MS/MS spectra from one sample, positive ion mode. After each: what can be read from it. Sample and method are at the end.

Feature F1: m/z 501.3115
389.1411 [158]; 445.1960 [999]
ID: Tentative composition C30H46O4P+. This scan alone may not settle the call. Much of the strong signal is not assigned to this ion. Elutes at 11.5 min.

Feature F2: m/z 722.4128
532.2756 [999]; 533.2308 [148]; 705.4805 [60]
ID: Tentative composition C42H57N3NaO6+. This scan alone may not settle the call. Elutes at 10.8 min.

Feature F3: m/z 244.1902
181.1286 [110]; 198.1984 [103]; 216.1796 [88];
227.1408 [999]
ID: Tentative composition C13H26NO3+. This scan alone may not settle the call. Much of the strong signal is not assigned to this ion. Elutes at 10.3 min.

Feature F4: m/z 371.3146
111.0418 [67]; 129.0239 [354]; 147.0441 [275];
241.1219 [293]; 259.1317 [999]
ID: The ion is C22H43O4+. This scan alone may not settle the call. Much of the strong signal is not assigned to this ion. Elutes at 11.9 min.

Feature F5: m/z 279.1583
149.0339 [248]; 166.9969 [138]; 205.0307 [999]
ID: Tentative composition C16H23O4+. Much of the strong signal is not assigned to this ion. Elutes at 11.5 min.

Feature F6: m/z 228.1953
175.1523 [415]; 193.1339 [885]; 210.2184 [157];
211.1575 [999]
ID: The ion is C13H26NO2+. This scan alone may not settle the call. Much of the strong signal is not assigned to this ion. Elutes at 10.3 min.

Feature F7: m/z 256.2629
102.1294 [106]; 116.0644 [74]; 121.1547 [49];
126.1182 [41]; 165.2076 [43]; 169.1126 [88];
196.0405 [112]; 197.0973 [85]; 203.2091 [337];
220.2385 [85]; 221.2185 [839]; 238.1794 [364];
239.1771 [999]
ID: Tentative composition C16H34NO+. This scan alone may not settle the call. Much of the strong signal is not assigned to this ion. Elutes at 10.2 min.

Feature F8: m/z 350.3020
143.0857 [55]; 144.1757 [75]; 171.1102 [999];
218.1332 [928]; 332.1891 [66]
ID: Tentative composition C20H41NNaO2+. This ion alone may not settle the call. Much of the strong signal is not assigned to this ion. Elutes at 11.0 min.

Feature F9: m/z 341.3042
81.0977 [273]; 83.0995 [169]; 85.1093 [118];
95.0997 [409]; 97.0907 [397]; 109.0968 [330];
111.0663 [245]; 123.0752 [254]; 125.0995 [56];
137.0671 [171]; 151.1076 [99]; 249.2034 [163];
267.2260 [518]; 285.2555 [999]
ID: Tentative composition C21H41O3+. This scan alone may not settle the call. Much of the strong signal is not assigned to this ion. Elutes at 11.8 min.

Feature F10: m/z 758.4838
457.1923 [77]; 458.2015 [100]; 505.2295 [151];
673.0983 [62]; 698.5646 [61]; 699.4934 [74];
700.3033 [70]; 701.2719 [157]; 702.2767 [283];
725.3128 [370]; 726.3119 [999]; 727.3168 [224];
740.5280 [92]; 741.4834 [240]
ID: Tentative composition C44H64N5O6+. This ion alone may not settle the call. Much of the strong signal is not assigned to this ion. Elutes at 10.8 min.

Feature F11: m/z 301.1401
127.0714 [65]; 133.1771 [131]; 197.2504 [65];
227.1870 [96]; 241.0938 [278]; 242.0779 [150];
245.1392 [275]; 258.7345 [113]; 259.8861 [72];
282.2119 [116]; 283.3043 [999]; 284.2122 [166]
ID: The ion is C16H22NaO4+. This ion alone may not settle the call. Elutes at 10.1 min.

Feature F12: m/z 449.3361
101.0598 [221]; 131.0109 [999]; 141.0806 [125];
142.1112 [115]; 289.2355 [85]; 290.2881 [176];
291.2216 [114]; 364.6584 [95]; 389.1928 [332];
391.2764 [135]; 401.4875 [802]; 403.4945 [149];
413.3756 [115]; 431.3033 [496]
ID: Tentative composition C26H45N2O4+. This scan alone may not settle the call. Much of the strong signal is not assigned to this ion. Elutes at 11.2 min.

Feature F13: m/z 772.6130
97.1009 [87] <C7H13+>; 111.1167 [63] <C8H15+>; 117.0909 [116] <C6H13O2+>;
131.0703 [51] <C6H11O3+>; 133.0859 [999] <C6H13O3+>; 177.1120 [281] <C8H17O4+>
ID: Tentatively CCCCCCCCCCCCCCCCCCOCCOCCOCCOCCOCCOCCOCCOCCOCCOCCOCCO or a related isomer (C40H82O12, [M+NH4]+). Confidence 0.59. Elutes at 11.8 min.
Ranked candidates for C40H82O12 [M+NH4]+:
  CCCCCCCCCCCCCCCCCCOCCOCCOCCOCCOCCOCCOCCOCCOCCOCCOCCO, p=0.59
  none of these, p=0.41

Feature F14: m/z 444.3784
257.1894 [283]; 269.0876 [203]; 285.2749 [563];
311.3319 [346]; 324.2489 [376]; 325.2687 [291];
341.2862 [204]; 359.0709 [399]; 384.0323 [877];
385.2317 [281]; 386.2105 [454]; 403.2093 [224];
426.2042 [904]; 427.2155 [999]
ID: Reads as siloxane background ion. This scan alone may not settle the call. Confidence 0.93. Elutes at 10.3 min.

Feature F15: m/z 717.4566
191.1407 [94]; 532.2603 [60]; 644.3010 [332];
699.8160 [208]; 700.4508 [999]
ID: Tentative composition C42H61N4O6+. This scan alone may not settle the call. Elutes at 10.7 min.

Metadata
MS platform: LTQ Velos ETD
Method: lipidomics LC-MS/MS positive mode
Run type: pooled QC
Title: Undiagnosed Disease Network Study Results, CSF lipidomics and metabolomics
